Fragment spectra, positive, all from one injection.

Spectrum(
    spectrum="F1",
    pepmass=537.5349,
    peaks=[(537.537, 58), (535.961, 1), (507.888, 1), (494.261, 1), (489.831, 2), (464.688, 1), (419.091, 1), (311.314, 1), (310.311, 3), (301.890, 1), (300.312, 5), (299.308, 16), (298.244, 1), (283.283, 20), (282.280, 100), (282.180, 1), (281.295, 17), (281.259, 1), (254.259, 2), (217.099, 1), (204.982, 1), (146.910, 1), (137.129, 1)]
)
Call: [M+H]+ of C34H68N2O2; a weak lead is N-[2-(hexadecanoylamino)ethyl]hexadecanamide, CCCCCCCCCCCCCCCC(=O)NCCNC(=O)CCCCCCCCCCCCCCC or something close to it. A better scan would help confirm this. It comes off at 852 s.
Fragment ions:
537.537 precursor
299.308 C18H39N2O+
282.280 C18H36NO+
281.295 C18H37N2+
Candidates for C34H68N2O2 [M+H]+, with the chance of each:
N-[2-(hexadecanoylamino)ethyl]hexadecanamide, CCCCCCCCCCCCCCCC(=O)NCCNC(=O)CCCCCCCCCCCCCCC: 0.65
something else: 0.35

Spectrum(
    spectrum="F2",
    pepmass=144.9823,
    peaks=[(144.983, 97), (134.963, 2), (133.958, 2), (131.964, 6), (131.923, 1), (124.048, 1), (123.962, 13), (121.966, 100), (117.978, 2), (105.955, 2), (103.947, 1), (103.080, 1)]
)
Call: Reads as inorganic or metal-containing ion. It comes off at 854 s.

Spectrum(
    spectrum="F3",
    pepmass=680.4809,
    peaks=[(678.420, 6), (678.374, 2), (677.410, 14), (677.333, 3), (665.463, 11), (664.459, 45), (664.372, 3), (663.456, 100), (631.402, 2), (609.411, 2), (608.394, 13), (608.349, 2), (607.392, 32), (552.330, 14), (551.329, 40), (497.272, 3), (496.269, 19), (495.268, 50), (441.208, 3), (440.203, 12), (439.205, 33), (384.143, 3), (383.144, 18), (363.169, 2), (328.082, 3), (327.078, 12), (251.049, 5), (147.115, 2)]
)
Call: Likely Tris(2,4-di-tert-butylphenyl)phosphate, CC(C)(C)c1ccc(OP(=O)(Oc2ccc(C(C)(C)C)cc2C(C)(C)C)Oc2ccc(C(C)(C)C)cc2C(C)(C)C)c(C(C)(C)C)c1 or a close isomer (C42H63O4P, [M+NH4]+). It comes off at 859 s.
Fragment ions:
663.456 C42H64O4P+ (loss of NH3)
607.392 C38H56O4P+ (loss of C4H11N)
551.329 C34H48O4P+
495.268 C30H40O4P+
439.205 C26H32O4P+
327.078 C18H16O4P+
Candidates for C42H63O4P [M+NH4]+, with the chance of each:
Tris(2,4-di-tert-butylphenyl)phosphate, CC(C)(C)c1ccc(OP(=O)(Oc2ccc(C(C)(C)C)cc2C(C)(C)C)Oc2ccc(C(C)(C)C)cc2C(C)(C)C)c(C(C)(C)C)c1: 0.39
something else: 0.61

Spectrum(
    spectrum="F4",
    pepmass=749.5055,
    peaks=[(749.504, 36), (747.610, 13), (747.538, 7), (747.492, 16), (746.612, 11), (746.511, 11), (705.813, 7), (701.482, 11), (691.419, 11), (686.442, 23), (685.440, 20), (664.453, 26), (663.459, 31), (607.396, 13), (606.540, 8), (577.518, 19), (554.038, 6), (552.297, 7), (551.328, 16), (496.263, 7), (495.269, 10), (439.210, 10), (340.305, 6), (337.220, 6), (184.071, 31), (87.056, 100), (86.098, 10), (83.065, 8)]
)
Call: Fragments with one fitting formula: 87.056 C3H7N2O+. No formula scored well. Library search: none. It comes off at 859 s.

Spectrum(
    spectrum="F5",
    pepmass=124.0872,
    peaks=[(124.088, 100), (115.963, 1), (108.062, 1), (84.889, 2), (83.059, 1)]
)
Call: The ion is C6H10N3+. A better scan would help confirm this. It comes off at 861 s.

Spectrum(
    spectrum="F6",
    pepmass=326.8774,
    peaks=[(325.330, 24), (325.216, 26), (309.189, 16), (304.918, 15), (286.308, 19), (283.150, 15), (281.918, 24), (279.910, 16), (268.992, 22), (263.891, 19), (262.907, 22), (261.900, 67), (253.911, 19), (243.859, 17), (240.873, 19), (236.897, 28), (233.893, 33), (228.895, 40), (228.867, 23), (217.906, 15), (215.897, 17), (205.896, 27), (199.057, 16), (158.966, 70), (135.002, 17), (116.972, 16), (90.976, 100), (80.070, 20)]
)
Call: Reads as inorganic or metal-containing ion. It comes off at 872 s.

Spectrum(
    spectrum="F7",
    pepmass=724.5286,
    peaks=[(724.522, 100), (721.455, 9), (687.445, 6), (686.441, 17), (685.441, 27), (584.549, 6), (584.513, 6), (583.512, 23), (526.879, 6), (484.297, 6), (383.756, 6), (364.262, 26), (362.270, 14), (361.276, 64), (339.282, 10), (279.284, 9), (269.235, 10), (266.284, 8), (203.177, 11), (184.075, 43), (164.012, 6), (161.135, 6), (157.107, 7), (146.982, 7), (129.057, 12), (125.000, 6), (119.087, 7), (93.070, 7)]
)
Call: Precursor loses C2H8NO4P to 583.512. Fragments with one fitting formula: 93.070 C7H9+. No formula scored well. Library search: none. It comes off at 873 s.

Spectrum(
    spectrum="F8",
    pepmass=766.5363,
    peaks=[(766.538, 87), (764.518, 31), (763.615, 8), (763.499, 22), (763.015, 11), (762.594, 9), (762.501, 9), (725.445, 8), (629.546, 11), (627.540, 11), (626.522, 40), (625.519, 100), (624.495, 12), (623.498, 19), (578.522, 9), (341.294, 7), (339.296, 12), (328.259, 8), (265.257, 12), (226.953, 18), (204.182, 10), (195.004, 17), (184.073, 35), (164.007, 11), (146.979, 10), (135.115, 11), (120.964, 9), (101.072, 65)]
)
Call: Ion formula probably C43H77NO8P+. It comes off at 874 s.

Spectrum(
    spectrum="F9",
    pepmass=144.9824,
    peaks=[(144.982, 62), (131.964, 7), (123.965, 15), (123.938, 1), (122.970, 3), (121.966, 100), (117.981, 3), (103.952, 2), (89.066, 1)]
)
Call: Reads as inorganic or metal-containing ion. It comes off at 877 s.

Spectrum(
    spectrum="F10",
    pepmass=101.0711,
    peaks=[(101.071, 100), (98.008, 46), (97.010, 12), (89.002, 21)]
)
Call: Ion formula probably C4H9N2O+. A better scan would help confirm this. It comes off at 880 s.

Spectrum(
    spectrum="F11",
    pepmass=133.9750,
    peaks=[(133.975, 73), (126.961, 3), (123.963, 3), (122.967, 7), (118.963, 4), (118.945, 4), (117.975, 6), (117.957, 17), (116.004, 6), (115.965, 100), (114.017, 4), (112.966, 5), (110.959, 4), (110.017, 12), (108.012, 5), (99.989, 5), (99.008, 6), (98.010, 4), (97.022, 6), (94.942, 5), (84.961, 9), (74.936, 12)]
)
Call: Reads as inorganic or metal-containing ion. It comes off at 882 s.

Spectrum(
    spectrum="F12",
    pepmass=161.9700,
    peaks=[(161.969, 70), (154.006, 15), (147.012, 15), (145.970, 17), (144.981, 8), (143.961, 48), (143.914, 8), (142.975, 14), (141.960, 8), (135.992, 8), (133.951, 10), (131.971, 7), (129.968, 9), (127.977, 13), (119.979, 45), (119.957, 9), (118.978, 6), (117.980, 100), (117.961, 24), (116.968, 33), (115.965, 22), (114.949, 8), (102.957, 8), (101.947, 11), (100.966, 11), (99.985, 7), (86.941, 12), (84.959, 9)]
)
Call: Reads as inorganic or metal-containing ion. It comes off at 882 s.

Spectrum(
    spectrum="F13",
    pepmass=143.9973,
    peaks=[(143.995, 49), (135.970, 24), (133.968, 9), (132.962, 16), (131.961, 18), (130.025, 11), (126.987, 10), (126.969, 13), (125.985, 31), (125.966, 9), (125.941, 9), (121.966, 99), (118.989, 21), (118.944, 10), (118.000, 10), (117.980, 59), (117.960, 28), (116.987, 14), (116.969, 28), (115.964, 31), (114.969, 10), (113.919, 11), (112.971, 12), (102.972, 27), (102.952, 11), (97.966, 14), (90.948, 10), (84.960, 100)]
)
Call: Reads as inorganic or metal-containing ion. It comes off at 884 s.

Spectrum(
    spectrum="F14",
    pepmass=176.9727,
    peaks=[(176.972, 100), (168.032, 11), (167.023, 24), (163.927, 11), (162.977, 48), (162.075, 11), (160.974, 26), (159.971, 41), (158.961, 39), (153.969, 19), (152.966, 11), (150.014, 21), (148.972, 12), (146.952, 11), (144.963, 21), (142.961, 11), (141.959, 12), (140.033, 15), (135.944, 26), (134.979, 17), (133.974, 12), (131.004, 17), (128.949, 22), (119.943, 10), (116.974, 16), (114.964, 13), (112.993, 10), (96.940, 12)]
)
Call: Reads as inorganic or metal-containing ion. It comes off at 892 s.

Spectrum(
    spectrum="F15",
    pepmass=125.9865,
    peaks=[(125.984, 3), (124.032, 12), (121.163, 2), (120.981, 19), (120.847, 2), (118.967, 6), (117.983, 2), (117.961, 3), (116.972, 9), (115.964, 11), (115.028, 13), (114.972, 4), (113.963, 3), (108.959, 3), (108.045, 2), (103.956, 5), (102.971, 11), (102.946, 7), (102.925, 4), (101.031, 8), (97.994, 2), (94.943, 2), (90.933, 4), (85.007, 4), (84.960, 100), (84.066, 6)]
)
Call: Reads as inorganic or metal-containing ion. It comes off at 893 s.

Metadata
Sample origin: Mus musculus
Mass spectrometer: Bruker impact HD (Q-TOF)
Preparation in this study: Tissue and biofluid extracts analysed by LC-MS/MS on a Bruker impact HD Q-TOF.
Sample metadata: material: fetal intestine; treatment: poly(I:C) (maternal immune stimulation); time: embryonic day 17.5
Study: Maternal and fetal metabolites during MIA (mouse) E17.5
Tags: Microbiome, pregnancy, fetomaternal
